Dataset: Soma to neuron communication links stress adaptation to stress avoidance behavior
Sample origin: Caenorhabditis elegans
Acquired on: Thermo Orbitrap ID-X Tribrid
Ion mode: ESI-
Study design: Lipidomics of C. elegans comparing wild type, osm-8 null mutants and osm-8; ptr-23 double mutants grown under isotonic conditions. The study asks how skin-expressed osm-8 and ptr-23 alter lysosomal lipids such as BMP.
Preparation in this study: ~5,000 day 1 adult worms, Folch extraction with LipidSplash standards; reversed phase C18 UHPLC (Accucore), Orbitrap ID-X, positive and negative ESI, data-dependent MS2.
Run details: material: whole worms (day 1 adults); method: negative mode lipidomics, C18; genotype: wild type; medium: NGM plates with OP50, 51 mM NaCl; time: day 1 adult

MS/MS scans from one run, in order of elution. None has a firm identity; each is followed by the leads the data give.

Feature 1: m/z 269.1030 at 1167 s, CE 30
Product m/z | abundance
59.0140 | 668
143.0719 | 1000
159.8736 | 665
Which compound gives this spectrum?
Tentative composition C13H17O6-. Confidence 0.57. The spectrum may be mixed.
Peak formulas, by exact mass: 143.0719 = C7H11O3-; 59.0140 = C2H3O2-

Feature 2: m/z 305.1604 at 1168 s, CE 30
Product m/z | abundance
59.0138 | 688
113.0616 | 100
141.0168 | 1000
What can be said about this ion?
Tentative composition C14H25O7-. This scan alone may not settle the call. Some main peaks are unassigned, so the spectrum may be mixed. The spectrum may be mixed.

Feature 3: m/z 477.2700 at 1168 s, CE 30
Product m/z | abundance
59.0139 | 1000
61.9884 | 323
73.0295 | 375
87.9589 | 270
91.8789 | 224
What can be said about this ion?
Tentative composition C23H41O10-. Another ion of the same compound would help confirm this. Confidence 0.83. The spectrum may be mixed.
Peak formulas, by exact mass: 73.0295 = C3H5O2-; 59.0139 = C2H3O2-

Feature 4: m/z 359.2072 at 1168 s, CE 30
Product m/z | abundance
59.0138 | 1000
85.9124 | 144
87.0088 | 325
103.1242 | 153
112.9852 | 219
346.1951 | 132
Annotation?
The ion is C18H31O7-. This scan alone may not settle the call. Confidence 0.96. The spectrum may be mixed.
Peak formulas, by exact mass: 87.0088 = C3H3O3-; 59.0138 = C2H3O2-

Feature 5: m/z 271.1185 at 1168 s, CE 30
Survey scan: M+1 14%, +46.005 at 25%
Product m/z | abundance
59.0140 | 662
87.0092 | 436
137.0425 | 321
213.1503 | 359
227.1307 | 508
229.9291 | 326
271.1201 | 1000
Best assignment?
The ion is C13H19O6-. This scan alone may not settle the call.

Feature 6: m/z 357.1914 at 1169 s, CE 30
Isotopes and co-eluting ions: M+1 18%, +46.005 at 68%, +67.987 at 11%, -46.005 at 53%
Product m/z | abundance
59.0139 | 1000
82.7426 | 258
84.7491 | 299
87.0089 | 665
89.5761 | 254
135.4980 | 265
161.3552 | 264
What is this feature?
The ion is C18H29O7-. Confidence 0.97.
Peak formulas, by exact mass: 87.0089 = C3H3O3-; 59.0139 = C2H3O2-

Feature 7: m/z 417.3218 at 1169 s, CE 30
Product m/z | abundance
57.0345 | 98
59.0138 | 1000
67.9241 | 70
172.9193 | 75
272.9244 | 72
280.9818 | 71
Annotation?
The ion is C23H45O6-. This scan alone may not settle the call. Confidence 0.95. The spectrum may be mixed.
Peak formulas, by exact mass: 59.0138 = C2H3O2-; 57.0345 = C3H5O-

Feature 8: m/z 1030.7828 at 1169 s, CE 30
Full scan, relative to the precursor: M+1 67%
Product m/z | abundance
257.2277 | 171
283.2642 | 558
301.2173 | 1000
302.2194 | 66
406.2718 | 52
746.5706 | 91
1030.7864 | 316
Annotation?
Ion C61H109NO9P-, likely [M-H]- of C61H110NO9P; structure open. Likely class: Glycerophospholipids. Confidence 0.96.
Peak formulas, by exact mass: 1030.7864 = precursor; 746.5706 = C41H81NO8P-; 406.2718 = C20H41NO5P-; 301.2173 = C20H29O2-; 283.2642 = C18H35O2-; 257.2277 = C19H29-
Structure candidates for C61H110NO9P [M-H]-, most likely first: 0.30 CCC=CCC=CCC=CCC=CCC=CCCCC(=O)OC(COC(=O)CCCCCCCCCCCCCCCCC)COP(=O)(O)OCCNC(=O)CCCCCCCCCCCCCCCCC; 0.09 CCC=CCC=CCC=CCC=CCC=CCCCC(=O)OCC(COP(=O)(O)OCCNC(=O)CCCCCCCCCCCCCCCCC)OC(=O)CCCCCCCCCCCCCCCCC; 0.04 CCC=CCC=CCC=CCC=CCC=CCCCC(=O)OCC(COP(=O)(O)OCCNC(=O)CCCCC)OC(=O)CCCCCCCCCCCCCCCCCCCCCCCCCCCCC; 0.03 CCC=CCC=CCC=CCC=CCC=CCCCC(=O)OCC(COP(=O)(O)OCCNC(=O)CCCCCCCCCCCCCCC)OC(=O)CCCCCCCCCCCCCCCCCCC; 0.54 something else

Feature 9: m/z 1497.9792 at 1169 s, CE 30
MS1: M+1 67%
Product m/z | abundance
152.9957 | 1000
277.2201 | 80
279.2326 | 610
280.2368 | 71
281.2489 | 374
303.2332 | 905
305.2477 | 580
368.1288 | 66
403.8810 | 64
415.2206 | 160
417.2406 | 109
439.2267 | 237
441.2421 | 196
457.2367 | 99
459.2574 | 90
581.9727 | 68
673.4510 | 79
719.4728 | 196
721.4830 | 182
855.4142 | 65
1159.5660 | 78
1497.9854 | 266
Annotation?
Ion C85H143O17P2-, likely [M-H]- of C85H144O17P2; structure open. Likely class: Glycerophospholipids. Confidence 0.81.
Peak formulas, by exact mass: 1497.9854 = precursor; 457.2367 = C23H38O7P-; 439.2267 = C30H31O3-; 417.2406 = C21H38O6P-; 305.2477 = C20H33O2-; 303.2332 = C20H31O2-; 281.2489 = C18H33O2-; 279.2326 = C18H31O2-; 152.9957 = C3H6O5P-

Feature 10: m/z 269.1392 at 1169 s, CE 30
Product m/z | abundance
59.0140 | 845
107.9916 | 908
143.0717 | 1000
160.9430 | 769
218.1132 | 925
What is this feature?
Tentative composition C14H21O5-. This scan alone may not settle the call. The spectrum may be mixed.

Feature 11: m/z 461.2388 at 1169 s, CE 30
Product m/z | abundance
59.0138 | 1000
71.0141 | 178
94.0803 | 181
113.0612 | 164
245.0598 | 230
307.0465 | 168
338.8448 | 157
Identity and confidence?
Tentative composition C22H37O10-. Confidence 0.78. The spectrum may be mixed.
Peak formulas, by exact mass: 245.0598 = C17H9O2-; 113.0612 = C6H9O2-; 71.0141 = C3H3O2-; 59.0138 = C2H3O2-

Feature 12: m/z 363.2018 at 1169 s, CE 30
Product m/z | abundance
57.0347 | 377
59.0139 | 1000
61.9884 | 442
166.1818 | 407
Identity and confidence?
Tentative composition C17H31O8-. Confidence 0.85. The spectrum may be mixed.
Peak formulas, by exact mass: 59.0139 = C2H3O2-; 57.0347 = C3H5O-

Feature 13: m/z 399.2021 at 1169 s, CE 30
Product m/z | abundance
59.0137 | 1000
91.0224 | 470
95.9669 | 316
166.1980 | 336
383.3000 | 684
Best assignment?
Tentative composition C20H31O8-. This scan alone may not settle the call. Some main peaks are unassigned, so the spectrum may be mixed. The spectrum may be mixed.

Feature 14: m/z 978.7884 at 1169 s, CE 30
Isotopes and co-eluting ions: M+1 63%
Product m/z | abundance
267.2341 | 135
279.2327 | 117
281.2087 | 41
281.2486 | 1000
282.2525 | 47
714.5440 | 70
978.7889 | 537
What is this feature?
Ion C58H109NO8P-, likely [M-H]- of C58H110NO8P; structure open. Likely class: Glycerophospholipids. Confidence 0.96.
Peak formulas, by exact mass: 978.7889 = precursor; 714.5440 = C40H77NO7P-; 281.2486 = C18H33O2-; 279.2327 = C18H31O2-
Structure candidates for C58H110NO8P [M-H]-, most likely first: 0.19 CCCCCCCCC=CCCCCCCCC(=O)NCCOP(=O)(O)OCC(COC=CCCCCCCCCCCCCC(C)C)OC(=O)CCCCC=CCCCCCCCCCCC; 0.04 CCCCCCCCC=CCCCCCCC=COCC(COP(=O)(O)OCCNC(=O)CCCCCCCC=CCCCCCCCC)OC(=O)CCCCCCCCCCCCCCCC; 0.77 something else

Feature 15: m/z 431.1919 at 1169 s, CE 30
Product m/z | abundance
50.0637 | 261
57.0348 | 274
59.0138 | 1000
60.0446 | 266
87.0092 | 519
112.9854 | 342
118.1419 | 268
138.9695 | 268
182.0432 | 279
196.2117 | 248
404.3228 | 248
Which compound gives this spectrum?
Tentative composition C20H31O10-. Confidence 0.55. The spectrum may be mixed.
Peak formulas, by exact mass: 87.0092 = C3H3O3-; 59.0138 = C2H3O2-; 57.0348 = C3H5O-

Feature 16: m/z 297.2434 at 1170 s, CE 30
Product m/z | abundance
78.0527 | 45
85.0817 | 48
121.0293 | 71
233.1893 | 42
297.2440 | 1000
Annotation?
The ion is C18H33O3-. This scan alone may not settle the call. The spectrum may be mixed.

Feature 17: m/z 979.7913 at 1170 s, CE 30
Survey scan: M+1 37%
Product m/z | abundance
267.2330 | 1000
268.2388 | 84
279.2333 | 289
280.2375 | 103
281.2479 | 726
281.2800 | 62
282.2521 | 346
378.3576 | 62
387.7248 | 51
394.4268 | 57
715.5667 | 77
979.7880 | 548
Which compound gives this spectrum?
Tentatively CCCCCCCCC=CCCCCCCCC(=O)NCCOP(=O)(O)OCC(COC=CCCCCCCCCCCCCC(C)C)OC(=O)CCCCCCCC=CCCCCCCCC or a related isomer (C58H110NO8P, [M-H]-). Likely class: Glycerophospholipids. The selected precursor is its M+1 isotope peak. Confidence 0.50.

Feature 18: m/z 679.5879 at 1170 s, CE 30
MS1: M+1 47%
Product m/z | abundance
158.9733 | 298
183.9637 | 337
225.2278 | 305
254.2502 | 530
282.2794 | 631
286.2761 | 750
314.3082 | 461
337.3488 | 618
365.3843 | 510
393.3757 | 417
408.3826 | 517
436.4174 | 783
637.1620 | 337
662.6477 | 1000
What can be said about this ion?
Tentative composition C42H79O6-. This scan alone may not settle the call. Some main peaks are unassigned, so the spectrum may be mixed.

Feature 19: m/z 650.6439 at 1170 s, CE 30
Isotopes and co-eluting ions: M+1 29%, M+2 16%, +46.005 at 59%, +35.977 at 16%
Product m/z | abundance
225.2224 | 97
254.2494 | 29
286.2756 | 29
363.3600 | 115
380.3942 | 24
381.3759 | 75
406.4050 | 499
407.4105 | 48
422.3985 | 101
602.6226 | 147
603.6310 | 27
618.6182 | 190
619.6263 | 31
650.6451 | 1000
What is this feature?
Tentative composition C42H84NO3-. Another ion of the same compound would help confirm this. Confidence 0.67.
Peak formulas, by exact mass: 650.6451 = precursor; 618.6182 = C41H80NO2-; 602.6226 = C41H80NO-; 406.4050 = C27H52NO-; 286.2756 = C17H36NO2-; 254.2494 = C16H32NO-; 225.2224 = C15H29O-

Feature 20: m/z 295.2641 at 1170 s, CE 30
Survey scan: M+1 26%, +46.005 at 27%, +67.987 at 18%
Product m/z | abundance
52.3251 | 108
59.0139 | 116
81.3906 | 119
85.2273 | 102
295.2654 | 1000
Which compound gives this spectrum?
Tentative composition C19H35O2-. Another ion of the same compound would help confirm this.

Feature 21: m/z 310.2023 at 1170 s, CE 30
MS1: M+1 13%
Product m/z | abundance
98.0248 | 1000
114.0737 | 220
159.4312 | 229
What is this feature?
Ion C17H28NO4-, likely [M-H]- of C17H29NO4; structure open. This scan alone may not settle the call. Confidence 0.89.
Peak formulas, by exact mass: 98.0248 = C4H4NO2-

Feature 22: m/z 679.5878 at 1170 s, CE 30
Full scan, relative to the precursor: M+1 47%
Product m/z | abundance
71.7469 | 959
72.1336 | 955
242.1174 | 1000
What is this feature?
Tentative composition C42H79O6-. This scan alone may not settle the call.
